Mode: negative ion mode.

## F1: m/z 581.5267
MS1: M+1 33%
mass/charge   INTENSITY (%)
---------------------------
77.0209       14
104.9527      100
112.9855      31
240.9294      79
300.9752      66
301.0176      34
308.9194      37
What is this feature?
Reads as inorganic or metal-containing ion. Retention time: 10.7 min. CE 40.

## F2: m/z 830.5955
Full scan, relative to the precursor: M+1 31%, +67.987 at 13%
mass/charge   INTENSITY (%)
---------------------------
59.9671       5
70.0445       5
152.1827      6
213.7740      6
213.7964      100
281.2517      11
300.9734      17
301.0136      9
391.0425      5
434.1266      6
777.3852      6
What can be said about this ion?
Tentative composition C45H85NO10P-. A better scan would help confirm this. Much of the strong signal is not assigned to this ion. Retention time: 10.7 min. CE 40.

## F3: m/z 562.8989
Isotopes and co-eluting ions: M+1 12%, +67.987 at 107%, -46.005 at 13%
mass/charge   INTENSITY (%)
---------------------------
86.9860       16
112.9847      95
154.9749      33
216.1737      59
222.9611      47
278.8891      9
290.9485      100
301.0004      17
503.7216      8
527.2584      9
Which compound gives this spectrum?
Reads as inorganic or metal-containing ion. Retention time: 10.7 min. CE 40.

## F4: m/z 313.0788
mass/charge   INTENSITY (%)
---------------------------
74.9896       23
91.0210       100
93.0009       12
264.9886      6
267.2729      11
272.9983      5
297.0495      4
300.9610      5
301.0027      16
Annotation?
Tentative formulas, best first: C11H21O6S2-, score 0.61. The first would be C11H22O6S2 as [M-H]-. Under C11H21O6S2-: fragments: 93.0009 C2H5O2S-, 91.0210 C3H7OS-, 74.9896 C2H3OS-. Retention time: 10.7 min. CE 40.

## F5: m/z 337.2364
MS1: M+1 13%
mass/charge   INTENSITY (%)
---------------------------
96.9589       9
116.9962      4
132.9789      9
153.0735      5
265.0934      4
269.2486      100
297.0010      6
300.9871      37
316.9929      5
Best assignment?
Tentative composition C18H34NaO4-. Another ion of the same compound would help confirm this. Retention time: 10.7 min. CE 40.

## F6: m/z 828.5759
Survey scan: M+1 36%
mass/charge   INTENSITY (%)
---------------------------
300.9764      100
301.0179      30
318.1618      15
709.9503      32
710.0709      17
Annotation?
Tentative composition C45H83NO10P-. Retention time: 10.7 min. CE 40.

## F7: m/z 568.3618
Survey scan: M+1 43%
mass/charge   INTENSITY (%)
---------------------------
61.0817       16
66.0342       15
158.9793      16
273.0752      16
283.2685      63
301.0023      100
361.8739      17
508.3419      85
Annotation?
Composition C27H55NO9P-; not identified further. Retention time: 10.7 min. CE 40.

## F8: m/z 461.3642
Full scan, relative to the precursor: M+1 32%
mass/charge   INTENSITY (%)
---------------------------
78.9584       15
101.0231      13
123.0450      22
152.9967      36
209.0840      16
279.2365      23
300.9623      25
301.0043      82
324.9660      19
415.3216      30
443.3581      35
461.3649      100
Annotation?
Unknown. Retention time: 10.7 min. CE 40.

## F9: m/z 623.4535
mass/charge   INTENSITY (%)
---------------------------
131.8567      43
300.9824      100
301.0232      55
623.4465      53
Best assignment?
Tentative composition C36H63O8-. A better scan would help confirm this. Much of the strong signal is not assigned to this ion. The spectrum may be mixed. Retention time: 10.7 min. CE 40.

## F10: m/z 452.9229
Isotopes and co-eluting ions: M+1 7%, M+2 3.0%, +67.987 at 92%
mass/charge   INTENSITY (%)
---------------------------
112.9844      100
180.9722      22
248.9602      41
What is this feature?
Reads as inorganic or metal-containing ion. Retention time: 10.7 min. CE 40.

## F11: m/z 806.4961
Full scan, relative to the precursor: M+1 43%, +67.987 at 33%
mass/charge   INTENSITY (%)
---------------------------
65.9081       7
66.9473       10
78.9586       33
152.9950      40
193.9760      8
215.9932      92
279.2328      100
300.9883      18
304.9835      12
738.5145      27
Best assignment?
Composition C42H74NNaO10P-; not identified further. Another ion of the same compound would help confirm this. Retention time: 10.7 min. CE 40.
Annotated peaks: 78.9586 O3P-

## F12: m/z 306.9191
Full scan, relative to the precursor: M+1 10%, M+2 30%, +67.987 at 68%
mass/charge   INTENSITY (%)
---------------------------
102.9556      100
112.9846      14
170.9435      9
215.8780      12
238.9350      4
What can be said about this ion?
Reads as inorganic or metal-containing ion. Retention time: 10.7 min. CE 40.

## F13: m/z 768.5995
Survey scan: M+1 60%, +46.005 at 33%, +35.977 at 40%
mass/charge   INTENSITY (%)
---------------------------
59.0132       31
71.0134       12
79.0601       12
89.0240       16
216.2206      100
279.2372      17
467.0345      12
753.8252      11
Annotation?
Tentative composition C44H82NO9-. Much of the strong signal is not assigned to this ion. Retention time: 10.7 min. CE 40.

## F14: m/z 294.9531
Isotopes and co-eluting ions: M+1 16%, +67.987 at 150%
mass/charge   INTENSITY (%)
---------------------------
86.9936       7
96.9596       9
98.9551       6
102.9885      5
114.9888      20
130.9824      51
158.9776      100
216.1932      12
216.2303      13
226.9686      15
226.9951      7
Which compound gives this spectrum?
Reads as inorganic or metal-containing ion. Retention time: 10.7 min. CE 40.

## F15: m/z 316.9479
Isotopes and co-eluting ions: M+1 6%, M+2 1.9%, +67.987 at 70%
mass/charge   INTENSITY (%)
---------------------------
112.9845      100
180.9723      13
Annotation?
Reads as salt cluster ion (C5HO6F6Na2-). Retention time: 10.7 min. CE 40.

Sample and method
Sample origin: Triticum aestivum
Acquired on: Thermo Q Exactive HF-X Orbitrap
Method: negative polarity, C18
Extract: 80% methanol
Material: grain
Strain: Zhengmai 7698
Run details: cultivar: ZM7698; sample source: wheat grains
Data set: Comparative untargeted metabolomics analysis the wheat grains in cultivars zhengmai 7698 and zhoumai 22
